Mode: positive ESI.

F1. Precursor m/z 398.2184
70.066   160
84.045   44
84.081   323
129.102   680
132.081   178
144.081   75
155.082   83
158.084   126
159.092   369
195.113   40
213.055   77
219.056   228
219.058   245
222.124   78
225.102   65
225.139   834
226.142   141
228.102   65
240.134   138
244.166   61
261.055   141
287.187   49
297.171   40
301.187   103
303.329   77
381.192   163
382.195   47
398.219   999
Ion formula probably C21H28N5O3+. Eluted at 525 s.
Assigned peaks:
  398.219 = C21H28N5O3+ (precursor)
  381.192 = C21H25N4O3+
  297.171 = C17H21N4O+
  287.187 = C16H23N4O+
  244.166 = C11H22N3O3+
  240.134 = C11H18N3O3+
  228.102 = C14H14NO2+
  225.139 = C15H17N2+
  225.102 = C14H13N2O+
  222.124 = C11H16N3O2+
  213.055 = C13H9O3+
  195.113 = C10H15N2O2+
  159.092 = C10H11N2+
  158.084 = C10H10N2+•
  155.082 = C7H11N2O2+
  144.081 = C10H10N+
  132.081 = C9H10N+
  129.102 = C6H13N2O+
  84.081 = C5H10N+
  84.045 = C4H6NO+
  70.066 = C4H8N+

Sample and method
Organism or sample type: Vipera
Instrument: Q Exactive HF
Preparation in this study: Venom samples analysed native or reduced with TCEP; top-down LC-MS/MS on Q Exactive HF.
Treatment: native (not reduced)
Material: venom
Title: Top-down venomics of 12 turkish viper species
